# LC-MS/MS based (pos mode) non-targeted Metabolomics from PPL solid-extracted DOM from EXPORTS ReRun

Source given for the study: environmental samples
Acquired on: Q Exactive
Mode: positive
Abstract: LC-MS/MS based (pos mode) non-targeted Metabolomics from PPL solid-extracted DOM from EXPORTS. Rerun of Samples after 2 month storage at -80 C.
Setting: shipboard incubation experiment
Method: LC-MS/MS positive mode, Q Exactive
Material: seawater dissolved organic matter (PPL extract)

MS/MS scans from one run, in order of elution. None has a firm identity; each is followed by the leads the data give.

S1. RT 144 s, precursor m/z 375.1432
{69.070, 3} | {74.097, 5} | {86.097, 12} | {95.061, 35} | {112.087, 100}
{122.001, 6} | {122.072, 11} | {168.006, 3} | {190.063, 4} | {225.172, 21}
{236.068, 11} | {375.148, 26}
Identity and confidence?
Small ions: 122.072 C6H8N3+, 112.087 C5H10N3+, 95.061 C5H7N2+, 86.097 C5H12N+, 74.097 C4H12N+.

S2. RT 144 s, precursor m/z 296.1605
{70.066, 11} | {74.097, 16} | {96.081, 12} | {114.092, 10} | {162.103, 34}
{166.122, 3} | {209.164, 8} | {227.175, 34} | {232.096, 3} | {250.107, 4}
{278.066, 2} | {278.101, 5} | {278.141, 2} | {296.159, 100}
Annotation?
Small ions: 162.103 C9H12N3+, 114.092 C6H12NO+, 96.081 C6H10N+, 74.097 C4H12N+, 70.066 C4H8N+. Possible markers: 70.066 (proline immonium).

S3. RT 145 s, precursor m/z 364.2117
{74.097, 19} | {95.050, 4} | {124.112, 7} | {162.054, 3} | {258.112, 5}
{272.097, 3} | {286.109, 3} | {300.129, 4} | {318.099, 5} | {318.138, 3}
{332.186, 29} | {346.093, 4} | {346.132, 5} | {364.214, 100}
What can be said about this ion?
Tentative composition C20H30NO5+. Estimated probability 0.75.
Annotated peaks: m/z 74.097 C4H12N+ | m/z 95.050 C6H7O+ | m/z 124.112 C8H14N+ | m/z 332.186 C19H26NO4+ (CH4O lost) | m/z 364.214 C20H30NO5+ precursor

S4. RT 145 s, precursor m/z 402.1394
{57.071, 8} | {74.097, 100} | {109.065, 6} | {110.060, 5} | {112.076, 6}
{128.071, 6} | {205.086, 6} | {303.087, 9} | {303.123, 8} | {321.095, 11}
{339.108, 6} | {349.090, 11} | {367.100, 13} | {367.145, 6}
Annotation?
Tentative composition C17H24NO10+. This ion alone may not settle the call. Estimated probability 0.90.
Annotated peaks: m/z 57.071 C4H9+ | m/z 109.065 C7H9O+ | m/z 205.086 C12H13O3+ | m/z 303.087 C16H15O6+ (CH9NO4 lost) | m/z 339.108 C16H19O8+ (CH5NO2 lost)

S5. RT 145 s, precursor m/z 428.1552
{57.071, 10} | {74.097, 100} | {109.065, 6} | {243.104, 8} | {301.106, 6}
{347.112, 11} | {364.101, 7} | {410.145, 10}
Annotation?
Losses from the precursor: H2O to 410.145. Small ions: 109.065 C7H9O+, 74.097 C4H12N+.

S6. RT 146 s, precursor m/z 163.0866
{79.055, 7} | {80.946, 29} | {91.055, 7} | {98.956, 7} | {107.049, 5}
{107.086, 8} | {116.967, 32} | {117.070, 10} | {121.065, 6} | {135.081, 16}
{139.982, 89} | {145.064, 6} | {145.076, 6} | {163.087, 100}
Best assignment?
Tentative composition C9H11N2O+. May be an in-source fragment. Some main peaks are unassigned, so the spectrum may be mixed.

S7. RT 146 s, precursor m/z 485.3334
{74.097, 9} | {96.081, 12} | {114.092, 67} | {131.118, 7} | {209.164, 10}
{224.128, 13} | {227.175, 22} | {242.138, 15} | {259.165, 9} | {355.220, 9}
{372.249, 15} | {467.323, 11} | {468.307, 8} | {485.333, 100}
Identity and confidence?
Ion C24H45N4O6+, likely [M+H]+ of C24H44N4O6; structure open. Estimated probability 0.85.
Annotated peaks: m/z 74.097 C4H12N+ | m/z 96.081 C6H10N+ | m/z 114.092 C6H12NO+ | m/z 131.118 C6H15N2O+ | m/z 224.128 C10H16N4O2+• | m/z 227.175 C12H23N2O2+ | m/z 242.138 C10H18N4O3+• | m/z 259.165 C12H23N2O4+ | m/z 467.323 C24H43N4O5+ (H2O lost) | m/z 468.307 C24H42N3O6+ (NH3 lost) | m/z 485.333 C24H45N4O6+ precursor

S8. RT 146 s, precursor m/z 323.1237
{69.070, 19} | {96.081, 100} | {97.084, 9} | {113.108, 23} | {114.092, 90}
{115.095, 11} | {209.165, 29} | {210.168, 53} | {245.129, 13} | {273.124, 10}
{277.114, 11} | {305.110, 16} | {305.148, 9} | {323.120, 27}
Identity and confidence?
Tentative composition C15H19N2O6+. A better scan would help confirm this. Estimated probability 0.82.
Annotated peaks: m/z 69.070 C5H9+ | m/z 96.081 C6H10N+ | m/z 113.108 C6H13N2+ | m/z 114.092 C6H12NO+ | m/z 245.129 C14H17N2O2+ (CH2O4 lost)

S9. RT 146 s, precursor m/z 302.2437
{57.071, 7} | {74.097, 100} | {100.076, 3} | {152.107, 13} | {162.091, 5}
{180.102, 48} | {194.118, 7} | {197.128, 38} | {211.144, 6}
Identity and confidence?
Formula candidates: C15H32N3O3+ 0.26. Small ions: 152.107 C9H14NO+, 74.097 C4H12N+, 57.071 C4H9+.

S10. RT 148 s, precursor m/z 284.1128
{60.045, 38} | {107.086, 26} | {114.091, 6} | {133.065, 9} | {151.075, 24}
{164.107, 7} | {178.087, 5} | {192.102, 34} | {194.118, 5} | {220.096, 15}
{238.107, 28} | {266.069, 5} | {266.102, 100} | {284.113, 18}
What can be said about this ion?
Ion C13H18NO6+, likely [M+H]+ of C13H17NO6; structure open. Estimated probability 0.92.
Annotated peaks: m/z 60.045 C2H6NO+ | m/z 107.086 C8H11+ | m/z 114.091 C6H12NO+ | m/z 133.065 C9H9O+ | m/z 151.075 C9H11O2+ | m/z 164.107 C10H14NO+ | m/z 178.087 C10H12NO2+ | m/z 192.102 C11H14NO2+ (C2H4O4 lost) | m/z 194.118 C11H16NO2+ (C2H2O4 lost) | m/z 238.107 C12H16NO4+ (CH2O2 lost) | m/z 284.113 C13H18NO6+ precursor

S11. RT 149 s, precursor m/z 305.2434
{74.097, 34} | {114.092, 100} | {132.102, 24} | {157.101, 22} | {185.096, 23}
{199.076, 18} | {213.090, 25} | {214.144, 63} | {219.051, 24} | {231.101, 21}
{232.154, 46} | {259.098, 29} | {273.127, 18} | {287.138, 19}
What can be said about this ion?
Tentative composition C15H33N2O4+. A better scan would help confirm this.

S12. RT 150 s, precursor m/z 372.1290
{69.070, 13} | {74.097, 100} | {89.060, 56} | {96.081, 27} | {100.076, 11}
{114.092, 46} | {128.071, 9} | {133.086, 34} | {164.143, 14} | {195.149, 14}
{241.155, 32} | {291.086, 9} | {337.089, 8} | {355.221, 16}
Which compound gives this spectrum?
Tentative composition C16H22NO9+. Estimated probability 0.64.
Annotated peaks: m/z 69.070 C5H9+ | m/z 74.097 C4H12N+ | m/z 89.060 C4H9O2+ | m/z 96.081 C6H10N+ | m/z 100.076 C5H10NO+ | m/z 114.092 C6H12NO+ | m/z 128.071 C6H10NO2+ | m/z 133.086 C6H13O3+ | m/z 164.143 C11H18N+ | m/z 291.086 C15H15O6+ (CH7NO3 lost)

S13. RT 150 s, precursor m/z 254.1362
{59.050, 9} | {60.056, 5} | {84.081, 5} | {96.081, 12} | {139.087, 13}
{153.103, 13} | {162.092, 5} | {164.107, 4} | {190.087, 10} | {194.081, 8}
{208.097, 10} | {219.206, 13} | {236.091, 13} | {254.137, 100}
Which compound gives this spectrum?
Composition C11H21NNaO4+; not identified further. This ion alone may not settle the call.

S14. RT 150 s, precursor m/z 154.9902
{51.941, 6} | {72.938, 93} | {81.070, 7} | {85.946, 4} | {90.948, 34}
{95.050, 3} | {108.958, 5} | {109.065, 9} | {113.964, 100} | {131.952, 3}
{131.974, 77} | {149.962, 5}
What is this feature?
Likely inorganic or metal-containing ion. Estimated probability 0.80.

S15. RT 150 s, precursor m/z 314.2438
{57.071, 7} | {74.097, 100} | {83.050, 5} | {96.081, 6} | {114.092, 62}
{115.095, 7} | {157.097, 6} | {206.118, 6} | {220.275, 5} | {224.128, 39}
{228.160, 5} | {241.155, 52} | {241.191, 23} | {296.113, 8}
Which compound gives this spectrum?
Tentative composition C16H32N3O3+. Estimated probability 0.55.
Annotated peaks: m/z 57.071 C4H9+ | m/z 74.097 C4H12N+ | m/z 83.050 C5H7O+ | m/z 96.081 C6H10N+ | m/z 114.092 C6H12NO+ | m/z 157.097 C7H13N2O2+ | m/z 228.160 C12H22NO3+ (C4H10N2 lost) | m/z 241.155 C12H21N2O3+ (C4H11N lost) | m/z 241.191 C13H25N2O2+ (C3H7NO lost)

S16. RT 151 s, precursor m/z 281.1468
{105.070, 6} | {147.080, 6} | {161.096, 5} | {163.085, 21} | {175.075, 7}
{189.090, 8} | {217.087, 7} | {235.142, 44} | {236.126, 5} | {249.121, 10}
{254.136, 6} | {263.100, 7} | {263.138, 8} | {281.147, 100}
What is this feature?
Ion C12H22N2NaO4+, likely [M+Na]+ of C12H22N2O4; structure open. This ion alone may not settle the call. Estimated probability 0.90.
Annotated peaks: m/z 105.070 C8H9+ | m/z 147.080 C10H11O+ | m/z 161.096 C11H13O+ | m/z 163.085 C7H12N2NaO+ | m/z 189.090 C10H14NaO2+ (C2H8N2O2 lost) | m/z 235.142 C11H20N2NaO2+ (CH2O2 lost) | m/z 236.126 C11H19NNaO3+ (CH3NO lost) | m/z 249.121 C11H18N2NaO3+ (CH4O lost) | m/z 281.147 C12H22N2NaO4+ precursor

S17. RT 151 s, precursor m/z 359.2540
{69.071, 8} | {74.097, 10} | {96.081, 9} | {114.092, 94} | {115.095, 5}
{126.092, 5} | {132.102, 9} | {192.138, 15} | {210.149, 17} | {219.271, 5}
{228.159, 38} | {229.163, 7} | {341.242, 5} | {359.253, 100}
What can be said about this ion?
Small ions: 132.102 C6H14NO2+, 126.092 C7H12NO+, 114.092 C6H12NO+, 96.081 C6H10N+, 74.097 C4H12N+, 69.071 C5H9+.

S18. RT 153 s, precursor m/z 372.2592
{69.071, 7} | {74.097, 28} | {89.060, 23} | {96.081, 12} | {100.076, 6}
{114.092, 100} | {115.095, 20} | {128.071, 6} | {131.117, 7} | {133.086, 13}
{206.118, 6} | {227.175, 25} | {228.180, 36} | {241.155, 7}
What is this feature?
Composition C16H38NO8+; not identified further. A better scan would help confirm this. Estimated probability 0.95.
Annotated peaks: m/z 69.071 C5H9+ | m/z 89.060 C4H9O2+ | m/z 133.086 C6H13O3+

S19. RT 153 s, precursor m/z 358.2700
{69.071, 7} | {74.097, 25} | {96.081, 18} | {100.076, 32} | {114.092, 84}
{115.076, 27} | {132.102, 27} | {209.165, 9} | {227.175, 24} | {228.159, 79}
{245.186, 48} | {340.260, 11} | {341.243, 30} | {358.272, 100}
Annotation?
Tentatively 6-[6-(6-aminohexanoylamino)hexanoylamino]hexanoic acid, NCCCCCC(=O)NCCCCCC(=O)NCCCCCC(=O)O (C18H35N3O4, [M+H]+). Estimated probability 0.69.
Annotated peaks: m/z 69.071 C5H9+ | m/z 74.097 C4H12N+ | m/z 96.081 C6H10N+ | m/z 100.076 C5H10NO+ | m/z 114.092 C6H12NO+ | m/z 115.076 C6H11O2+ | m/z 132.102 C6H14NO2+ | m/z 209.165 C12H21N2O+ | m/z 227.175 C12H23N2O2+ | m/z 228.159 C12H22NO3+ | m/z 245.186 C12H25N2O3+ | m/z 340.260 C18H34N3O3+ (H2O lost) | m/z 358.272 C18H36N3O4+ precursor
Possible structures for C18H35N3O4 [M+H]+ (probability): 6-[6-(6-aminohexanoylamino)hexanoylamino]hexanoic acid, NCCCCCC(=O)NCCCCCC(=O)NCCCCCC(=O)O (69%) | other (31%)

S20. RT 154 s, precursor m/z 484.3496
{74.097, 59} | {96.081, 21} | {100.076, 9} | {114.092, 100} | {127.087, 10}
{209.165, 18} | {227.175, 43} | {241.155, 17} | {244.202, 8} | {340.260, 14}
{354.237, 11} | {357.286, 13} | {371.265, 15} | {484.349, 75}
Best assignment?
Tentative composition C24H46N5O5+. Estimated probability 0.67.
Annotated peaks: m/z 74.097 C4H12N+ | m/z 96.081 C6H10N+ | m/z 100.076 C5H10NO+ | m/z 114.092 C6H12NO+ | m/z 127.087 C6H11N2O+ | m/z 209.165 C12H21N2O+ | m/z 241.155 C12H21N2O3+ | m/z 244.202 C12H26N3O2+ | m/z 340.260 C18H34N3O3+ | m/z 484.349 C24H46N5O5+ precursor

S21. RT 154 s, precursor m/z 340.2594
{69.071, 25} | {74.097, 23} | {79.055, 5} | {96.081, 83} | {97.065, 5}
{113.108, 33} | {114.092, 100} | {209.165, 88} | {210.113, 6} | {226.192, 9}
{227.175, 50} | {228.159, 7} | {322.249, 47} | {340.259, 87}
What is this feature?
[M+H]+ of C18H33N3O3, probably O=C1CCCCCNC(=O)CCCCCNC(=O)CCCCCN1. Likely class: Lactams. Estimated probability 0.74.
Annotated peaks: m/z 69.071 C5H9+ | m/z 74.097 C4H12N+ | m/z 79.055 C6H7+ | m/z 96.081 C6H10N+ | m/z 97.065 C6H9O+ | m/z 113.108 C6H13N2+ | m/z 114.092 C6H12NO+ | m/z 209.165 C12H21N2O+ | m/z 210.113 C11H16NO3+ | m/z 226.192 C12H24N3O+ | m/z 227.175 C12H23N2O2+ | m/z 228.159 C12H22NO3+ | m/z 340.259 C18H34N3O3+ precursor
Possible structures for C18H33N3O3 [M+H]+ (probability): O=C1CCCCCNC(=O)CCCCCNC(=O)CCCCCN1 (74%) | other (26%)

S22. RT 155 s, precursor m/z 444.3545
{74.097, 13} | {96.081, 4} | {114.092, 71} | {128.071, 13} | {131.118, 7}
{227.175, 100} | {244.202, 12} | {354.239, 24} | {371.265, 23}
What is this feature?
Small ions: 131.118 C6H15N2O+, 128.071 C6H10NO2+, 114.092 C6H12NO+, 74.097 C4H12N+.

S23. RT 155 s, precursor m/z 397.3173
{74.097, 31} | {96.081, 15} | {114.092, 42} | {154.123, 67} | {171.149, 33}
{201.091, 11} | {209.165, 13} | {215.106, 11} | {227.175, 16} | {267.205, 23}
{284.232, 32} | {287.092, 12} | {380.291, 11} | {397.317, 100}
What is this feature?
Ion C21H41N4O3+, likely [M+H]+ of C21H40N4O3; structure open. Estimated probability 0.89.
Annotated peaks: m/z 74.097 C4H12N+ | m/z 96.081 C6H10N+ | m/z 114.092 C6H12NO+ | m/z 154.123 C9H16NO+ | m/z 171.149 C9H19N2O+ | m/z 201.091 C13H13O2+ | m/z 209.165 C12H21N2O+ | m/z 380.291 C21H38N3O3+ (NH3 lost) | m/z 397.317 C21H41N4O3+ precursor

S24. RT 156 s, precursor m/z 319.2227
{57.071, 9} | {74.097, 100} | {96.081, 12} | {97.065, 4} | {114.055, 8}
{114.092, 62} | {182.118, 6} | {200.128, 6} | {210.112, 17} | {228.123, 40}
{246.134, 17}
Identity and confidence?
Ion C15H31N2O5+, likely [M+NH4]+ of C15H27NO5; structure open. Estimated probability 0.79.
Annotated peaks: m/z 57.071 C4H9+ | m/z 74.097 C4H12N+ | m/z 96.081 C6H10N+ | m/z 114.055 C5H8NO2+ | m/z 114.092 C6H12NO+ | m/z 200.128 C10H18NO3+ | m/z 246.134 C11H20NO5+ (C4H11N lost)

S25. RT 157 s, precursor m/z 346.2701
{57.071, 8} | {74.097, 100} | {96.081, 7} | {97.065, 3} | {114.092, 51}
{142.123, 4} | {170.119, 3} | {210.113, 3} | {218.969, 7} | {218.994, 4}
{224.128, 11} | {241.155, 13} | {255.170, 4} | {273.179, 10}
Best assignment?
Tentative composition C17H36N3O4+. This ion alone may not settle the call. Estimated probability 0.73.
Annotated peaks: m/z 57.071 C4H9+ | m/z 74.097 C4H12N+ | m/z 96.081 C6H10N+ | m/z 114.092 C6H12NO+ | m/z 142.123 C8H16NO+

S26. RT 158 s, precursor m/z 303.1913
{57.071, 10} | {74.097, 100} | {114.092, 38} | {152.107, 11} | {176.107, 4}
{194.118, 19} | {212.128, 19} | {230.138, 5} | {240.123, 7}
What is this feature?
Tentative composition C14H27N2O5+. A better scan would help confirm this. Estimated probability 0.68.
Annotated peaks: m/z 57.071 C4H9+ | m/z 74.097 C4H12N+ | m/z 114.092 C6H12NO+ | m/z 152.107 C9H14NO+ | m/z 194.118 C11H16NO2+ | m/z 212.128 C11H18NO3+ (C3H9NO2 lost) | m/z 240.123 C12H18NO4+ (C2H9NO lost)

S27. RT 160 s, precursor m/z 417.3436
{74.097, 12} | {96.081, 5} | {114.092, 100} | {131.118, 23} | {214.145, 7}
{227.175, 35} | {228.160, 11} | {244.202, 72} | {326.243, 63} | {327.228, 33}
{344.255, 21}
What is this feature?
Tentative composition C21H45N4O4+. This ion alone may not settle the call. Estimated probability 0.87.
Annotated peaks: m/z 74.097 C4H12N+ | m/z 96.081 C6H10N+ | m/z 114.092 C6H12NO+ | m/z 131.118 C6H15N2O+ | m/z 214.145 C11H20NO3+ | m/z 227.175 C12H23N2O2+ | m/z 228.160 C12H22NO3+ | m/z 244.202 C12H26N3O2+ | m/z 344.255 C17H34N3O4+ (C4H11N lost)

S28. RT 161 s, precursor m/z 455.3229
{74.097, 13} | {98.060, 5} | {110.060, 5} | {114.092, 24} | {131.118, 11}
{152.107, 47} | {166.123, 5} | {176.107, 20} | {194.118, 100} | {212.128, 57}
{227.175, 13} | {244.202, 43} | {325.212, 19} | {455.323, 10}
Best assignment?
Small ions: 152.107 C9H14NO+, 114.092 C6H12NO+, 110.060 C6H8NO+, 74.097 C4H12N+.

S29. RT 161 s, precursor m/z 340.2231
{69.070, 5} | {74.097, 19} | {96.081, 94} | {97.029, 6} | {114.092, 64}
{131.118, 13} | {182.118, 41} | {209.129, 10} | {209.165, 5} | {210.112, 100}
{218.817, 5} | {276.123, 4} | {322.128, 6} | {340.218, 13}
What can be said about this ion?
[M+H]+ of C17H29N3O4; a weak lead is 6-[6-[[(Z)-4-oxopent-2-enoyl]amino]hexanoylamino]hexanamide, CC(=O)C=CC(=O)NCCCCCC(=O)NCCCCCC(N)=O or something close to it. Estimated probability 0.52.
Annotated peaks: m/z 69.070 C5H9+ | m/z 74.097 C4H12N+ | m/z 96.081 C6H10N+ | m/z 97.029 C5H5O2+ | m/z 114.092 C6H12NO+ | m/z 131.118 C6H15N2O+ | m/z 182.118 C10H16NO2+ | m/z 209.129 C11H17N2O2+ | m/z 209.165 C12H21N2O+ | m/z 210.112 C11H16NO3+
Possible structures for C17H29N3O4 [M+H]+ (probability): 6-[6-[[(Z)-4-oxopent-2-enoyl]amino]hexanoylamino]hexanamide, CC(=O)C=CC(=O)NCCCCCC(=O)NCCCCCC(N)=O (41%) | other (59%)
